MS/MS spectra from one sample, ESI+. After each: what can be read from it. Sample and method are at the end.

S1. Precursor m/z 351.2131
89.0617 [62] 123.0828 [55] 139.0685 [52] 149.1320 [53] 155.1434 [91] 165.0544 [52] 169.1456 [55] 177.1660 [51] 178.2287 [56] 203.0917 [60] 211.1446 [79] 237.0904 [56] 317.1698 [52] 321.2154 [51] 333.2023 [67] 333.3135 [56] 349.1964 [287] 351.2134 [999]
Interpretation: Ion formula probably C18H32NaO5+. Another ion of the same compound would help confirm this. Retention time: 279 s.

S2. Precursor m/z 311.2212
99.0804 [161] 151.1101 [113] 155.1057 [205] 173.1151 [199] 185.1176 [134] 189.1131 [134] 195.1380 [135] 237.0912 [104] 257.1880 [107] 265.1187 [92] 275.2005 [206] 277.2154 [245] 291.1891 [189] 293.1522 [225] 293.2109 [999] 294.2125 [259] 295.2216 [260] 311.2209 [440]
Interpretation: Likely formula C18H30O4 ([M+H]+, ion C18H31O4+). Retention time: 280 s.
Annotated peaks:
- 311.2209 precursor
- 293.2109 C18H29O3+ (H2O lost)
- 275.2005 C18H27O2+ (2 H2O lost)
- 195.1380 C12H19O2+ (C6H12O2 lost)
- 189.1131 C9H17O4+ (C9H14 lost)
- 185.1176 C10H17O3+ (C8H14O lost)
- 155.1057 C9H15O2+ (C9H16O2 lost)
- 99.0804 C6H11O+

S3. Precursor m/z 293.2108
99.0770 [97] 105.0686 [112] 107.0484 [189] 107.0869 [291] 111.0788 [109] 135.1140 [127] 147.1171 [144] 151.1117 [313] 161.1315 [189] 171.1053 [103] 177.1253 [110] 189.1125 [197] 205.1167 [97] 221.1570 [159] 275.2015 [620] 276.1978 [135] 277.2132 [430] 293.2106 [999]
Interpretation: The ion is C18H29O3+. Retention time: 280 s.

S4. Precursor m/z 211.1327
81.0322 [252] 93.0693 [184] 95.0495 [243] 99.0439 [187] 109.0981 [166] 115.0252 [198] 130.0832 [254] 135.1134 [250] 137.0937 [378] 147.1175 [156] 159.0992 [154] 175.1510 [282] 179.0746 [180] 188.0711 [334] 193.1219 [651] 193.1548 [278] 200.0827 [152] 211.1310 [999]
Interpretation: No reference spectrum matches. No formula scored well. Losses from the precursor: H2O to 193.1219, CH2O2 + H2O to 147.1175. Small ions: 147.1175 C11H15+, 95.0495 C6H7O+, 93.0693 C7H9+. Retention time: 281 s.

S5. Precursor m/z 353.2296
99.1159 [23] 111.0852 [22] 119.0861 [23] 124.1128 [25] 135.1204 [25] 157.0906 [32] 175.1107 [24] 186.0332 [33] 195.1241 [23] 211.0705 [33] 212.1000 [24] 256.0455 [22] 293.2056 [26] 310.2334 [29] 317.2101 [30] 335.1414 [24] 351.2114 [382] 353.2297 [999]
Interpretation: Ion formula probably C18H34NaO5+. Another ion of the same compound would help confirm this. Retention time: 282 s.

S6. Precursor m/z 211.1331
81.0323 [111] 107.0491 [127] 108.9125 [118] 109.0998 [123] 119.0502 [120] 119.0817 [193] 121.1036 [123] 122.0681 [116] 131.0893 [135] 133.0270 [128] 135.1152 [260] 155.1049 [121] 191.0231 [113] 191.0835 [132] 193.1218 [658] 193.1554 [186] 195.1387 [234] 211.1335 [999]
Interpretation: The ion is C12H19O3+. Retention time: 282 s.

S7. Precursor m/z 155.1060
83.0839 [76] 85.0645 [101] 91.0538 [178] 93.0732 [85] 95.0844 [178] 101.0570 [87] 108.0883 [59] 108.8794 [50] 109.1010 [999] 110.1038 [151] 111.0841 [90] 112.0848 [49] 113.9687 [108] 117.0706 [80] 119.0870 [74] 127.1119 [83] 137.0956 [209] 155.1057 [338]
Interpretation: Likely formula C9H14O2 ([M+H]+, ion C9H15O2+). A better scan would help confirm this. Retention time: 282 s.
Annotated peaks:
- 155.1057 precursor
- 137.0956 C9H13O+ (H2O lost)
- 127.1119 C8H15O+ (CO lost)
- 109.1010 C8H13+ (CH2O2 lost)
- 91.0538 C7H7+ (C2H8O2 lost)
- 85.0645 C5H9O+ (C4H6O lost)
Candidates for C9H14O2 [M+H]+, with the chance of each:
- Octahydrocoumarin, trans-(-)-, O=C1CCC2CCCCC2O1 0.30
- 5-pent-1-enyloxolan-2-one, CCCC=CC1CCC(=O)O1 0.16
- 5-(3-methylbut-1-enyl)oxolan-2-one, CC(C)C=CC1CCC(=O)O1 0.04
- 5-(2,2-dimethylcyclopropyl)oxolan-2-one, CC1(C)CC1C1CCC(=O)O1 0.03
- not listed 0.47

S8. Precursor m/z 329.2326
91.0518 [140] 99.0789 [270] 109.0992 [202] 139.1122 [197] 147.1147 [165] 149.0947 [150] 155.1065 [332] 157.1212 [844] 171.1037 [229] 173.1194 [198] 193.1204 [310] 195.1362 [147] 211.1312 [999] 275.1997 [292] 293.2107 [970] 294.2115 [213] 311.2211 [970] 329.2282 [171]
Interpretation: The ion is C18H33O5+. A better scan would help confirm this. Retention time: 283 s.

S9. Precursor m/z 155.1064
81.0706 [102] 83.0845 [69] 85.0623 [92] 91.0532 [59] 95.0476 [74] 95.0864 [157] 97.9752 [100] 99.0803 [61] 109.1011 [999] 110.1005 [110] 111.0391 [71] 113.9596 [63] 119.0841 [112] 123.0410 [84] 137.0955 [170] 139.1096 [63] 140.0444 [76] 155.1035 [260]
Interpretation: Likely formula C9H14O2 ([M+H]+, ion C9H15O2+). A better scan would help confirm this. Retention time: 283 s.
Annotated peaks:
- 137.0955 C9H13O+ (H2O lost)
- 109.1011 C8H13+ (CH2O2 lost)
- 99.0803 C6H11O+ (C3H4O lost)
- 95.0864 C7H11+ (C2H4O2 lost)
- 91.0532 C7H7+ (C2H8O2 lost)
- 83.0845 C6H11+ (C3H4O2 lost)
- 81.0706 C6H9+ (C3H6O2 lost)
Candidates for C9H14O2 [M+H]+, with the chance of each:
- Octahydrocoumarin, trans-(-)-, O=C1CCC2CCCCC2O1 0.30
- 5-pent-1-enyloxolan-2-one, CCCC=CC1CCC(=O)O1 0.16
- 5-(3-methylbut-1-enyl)oxolan-2-one, CC(C)C=CC1CCC(=O)O1 0.04
- 5-(2,2-dimethylcyclopropyl)oxolan-2-one, CC1(C)CC1C1CCC(=O)O1 0.03
- not listed 0.47

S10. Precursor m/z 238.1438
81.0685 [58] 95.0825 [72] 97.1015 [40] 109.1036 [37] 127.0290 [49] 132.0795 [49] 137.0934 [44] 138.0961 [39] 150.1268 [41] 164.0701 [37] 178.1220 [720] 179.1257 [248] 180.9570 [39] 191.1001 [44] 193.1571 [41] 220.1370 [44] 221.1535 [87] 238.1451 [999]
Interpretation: Likely formula C13H19NO3 ([M+H]+, ion C13H20NO3+). Retention time: 283 s.
Annotated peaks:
- 238.1451 precursor
- 178.1220 C11H16NO+ (C2H4O2 lost)
- 164.0701 C9H10NO2+ (C4H10O lost)
- 150.1268 C10H16N+ (C3H4O3 lost)
- 97.1015 C7H13+ (C6H7NO3 lost)

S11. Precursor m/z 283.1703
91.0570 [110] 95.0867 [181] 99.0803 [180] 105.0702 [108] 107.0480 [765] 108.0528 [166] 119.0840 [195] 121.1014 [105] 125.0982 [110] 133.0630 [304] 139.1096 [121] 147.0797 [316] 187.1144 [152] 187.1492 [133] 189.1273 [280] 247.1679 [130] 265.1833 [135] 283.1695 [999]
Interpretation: Ion formula probably C19H23O2+. Retention time: 284 s.

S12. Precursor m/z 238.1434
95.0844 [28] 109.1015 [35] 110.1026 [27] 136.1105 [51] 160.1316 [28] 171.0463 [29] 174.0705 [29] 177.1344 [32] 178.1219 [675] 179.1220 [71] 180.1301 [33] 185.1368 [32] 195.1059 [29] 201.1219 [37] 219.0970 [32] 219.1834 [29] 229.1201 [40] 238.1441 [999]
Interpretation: Ion formula probably C13H20NO3+. Retention time: 285 s.
Annotated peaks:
- 238.1441 precursor
- 178.1219 C11H16NO+ (C2H4O2 lost)
- 109.1015 C8H13+ (C5H7NO3 lost)

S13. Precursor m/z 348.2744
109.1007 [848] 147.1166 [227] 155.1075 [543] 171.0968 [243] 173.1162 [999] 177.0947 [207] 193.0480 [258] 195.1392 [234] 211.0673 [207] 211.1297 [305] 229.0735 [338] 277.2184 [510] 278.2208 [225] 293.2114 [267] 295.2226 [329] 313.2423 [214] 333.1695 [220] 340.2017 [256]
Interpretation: Ion formula probably C18H38NO5+. Much of the strong signal is not assigned to this ion. Retention time: 285 s.

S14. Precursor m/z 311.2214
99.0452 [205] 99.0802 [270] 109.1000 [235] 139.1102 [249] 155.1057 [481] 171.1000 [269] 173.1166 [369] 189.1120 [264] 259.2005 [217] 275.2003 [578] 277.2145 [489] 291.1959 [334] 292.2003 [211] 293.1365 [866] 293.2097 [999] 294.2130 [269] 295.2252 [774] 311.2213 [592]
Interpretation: Ion formula probably C18H31O4+. Retention time: 286 s.

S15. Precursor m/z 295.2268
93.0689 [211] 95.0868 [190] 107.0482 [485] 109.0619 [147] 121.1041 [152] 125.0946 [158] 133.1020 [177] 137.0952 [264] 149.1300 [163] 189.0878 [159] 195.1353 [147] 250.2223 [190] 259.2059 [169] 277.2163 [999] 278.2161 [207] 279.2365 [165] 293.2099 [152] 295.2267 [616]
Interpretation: The ion is C18H31O3+. Retention time: 286 s.

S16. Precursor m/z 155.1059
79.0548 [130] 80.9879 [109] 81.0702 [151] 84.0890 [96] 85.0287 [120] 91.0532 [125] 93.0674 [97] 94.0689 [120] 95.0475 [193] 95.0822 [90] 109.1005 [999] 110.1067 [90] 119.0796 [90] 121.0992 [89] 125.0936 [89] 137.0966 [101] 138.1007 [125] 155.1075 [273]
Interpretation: Ion formula probably C9H15O2+. Retention time: 286 s.
Annotated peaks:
- 155.1075 precursor
- 137.0966 C9H13O+ (H2O lost)
- 109.1005 C8H13+ (CH2O2 lost)
- 91.0532 C7H7+ (C2H8O2 lost)
- 85.0287 C4H5O2+ (C5H10 lost)
- 81.0702 C6H9+ (C3H6O2 lost)
- 79.0548 C6H7+ (C3H8O2 lost)

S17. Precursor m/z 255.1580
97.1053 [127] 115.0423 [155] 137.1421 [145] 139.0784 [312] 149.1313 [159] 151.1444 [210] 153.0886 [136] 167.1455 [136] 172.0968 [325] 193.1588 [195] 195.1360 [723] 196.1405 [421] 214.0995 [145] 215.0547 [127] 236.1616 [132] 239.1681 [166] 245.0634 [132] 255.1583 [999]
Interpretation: The ion is C14H23O4+. A better scan would help confirm this. Much of the strong signal is not assigned to this ion. Retention time: 286 s.

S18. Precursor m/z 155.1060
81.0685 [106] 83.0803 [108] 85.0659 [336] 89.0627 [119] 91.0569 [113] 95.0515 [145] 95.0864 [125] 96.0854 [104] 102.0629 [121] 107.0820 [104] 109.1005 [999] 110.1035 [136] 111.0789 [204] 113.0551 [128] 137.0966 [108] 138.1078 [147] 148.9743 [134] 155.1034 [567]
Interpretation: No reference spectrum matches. No formula scored well. Losses from the precursor: CH2O2 to 109.1005. Small ions: 137.0966 C9H13O+, 109.1005 C8H13+, 95.0864 C7H11+. Retention time: 287 s.

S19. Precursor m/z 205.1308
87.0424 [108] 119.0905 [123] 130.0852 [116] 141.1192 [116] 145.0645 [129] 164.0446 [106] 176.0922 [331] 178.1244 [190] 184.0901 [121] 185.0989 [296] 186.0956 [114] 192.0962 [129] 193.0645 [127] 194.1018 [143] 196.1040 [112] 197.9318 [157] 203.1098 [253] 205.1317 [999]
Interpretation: Ion formula probably C10H18N2NaO+. Another ion of the same compound would help confirm this. Much of the strong signal is not assigned to this ion. Retention time: 288 s.

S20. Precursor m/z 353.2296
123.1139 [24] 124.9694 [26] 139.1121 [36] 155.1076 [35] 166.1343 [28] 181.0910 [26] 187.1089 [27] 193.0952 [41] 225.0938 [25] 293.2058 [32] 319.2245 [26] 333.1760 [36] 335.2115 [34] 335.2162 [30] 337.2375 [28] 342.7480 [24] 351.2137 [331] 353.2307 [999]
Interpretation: Ion formula probably C18H34NaO5+. Another ion of the same compound would help confirm this. Retention time: 288 s.

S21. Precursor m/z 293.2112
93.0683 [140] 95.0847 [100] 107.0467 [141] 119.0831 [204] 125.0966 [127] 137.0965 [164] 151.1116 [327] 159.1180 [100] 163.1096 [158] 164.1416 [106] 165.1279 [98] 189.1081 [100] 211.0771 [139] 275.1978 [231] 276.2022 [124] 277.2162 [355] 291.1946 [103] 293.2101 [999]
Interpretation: The ion is C18H29O3+. Retention time: 289 s.

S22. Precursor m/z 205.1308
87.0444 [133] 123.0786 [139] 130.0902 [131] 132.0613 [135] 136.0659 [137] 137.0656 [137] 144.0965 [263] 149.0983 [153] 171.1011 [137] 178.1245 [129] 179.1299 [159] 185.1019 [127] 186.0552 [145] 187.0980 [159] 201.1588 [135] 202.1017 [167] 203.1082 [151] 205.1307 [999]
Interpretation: Ion formula probably C10H18N2NaO+. Another ion of the same compound would help confirm this. Much of the strong signal is not assigned to this ion. Retention time: 289 s.

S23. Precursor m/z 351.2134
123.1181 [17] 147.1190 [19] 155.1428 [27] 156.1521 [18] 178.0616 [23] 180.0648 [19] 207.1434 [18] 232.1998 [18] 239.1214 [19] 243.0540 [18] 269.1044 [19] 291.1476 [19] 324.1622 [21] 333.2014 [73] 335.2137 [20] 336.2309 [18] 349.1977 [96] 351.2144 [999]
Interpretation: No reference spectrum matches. Formula candidates: C15H31N2O7+ 0.35. Losses from the precursor: H2O to 333.2014. Retention time: 291 s.

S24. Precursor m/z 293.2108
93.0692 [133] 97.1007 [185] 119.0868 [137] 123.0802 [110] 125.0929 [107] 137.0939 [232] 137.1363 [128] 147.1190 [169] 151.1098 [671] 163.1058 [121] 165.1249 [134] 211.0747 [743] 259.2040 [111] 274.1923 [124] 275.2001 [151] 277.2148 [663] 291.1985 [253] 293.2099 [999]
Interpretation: Ion formula probably C18H29O3+. Retention time: 292 s.

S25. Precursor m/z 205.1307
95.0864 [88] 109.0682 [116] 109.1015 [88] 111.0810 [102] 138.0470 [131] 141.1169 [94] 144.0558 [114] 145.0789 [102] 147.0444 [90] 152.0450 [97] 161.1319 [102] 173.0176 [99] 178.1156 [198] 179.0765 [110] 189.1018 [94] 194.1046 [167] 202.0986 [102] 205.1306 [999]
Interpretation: Ion formula probably C10H18N2NaO+. Another ion of the same compound would help confirm this. Retention time: 293 s.

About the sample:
Listed for the study as a whole: Homo sapiens, environmental samples
Mass spectrometer: maXis
Preparation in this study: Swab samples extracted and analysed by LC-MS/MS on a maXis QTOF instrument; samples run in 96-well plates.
Sample metadata: material: house floor surface
Dataset: Amazon skin and environmental samples
Repository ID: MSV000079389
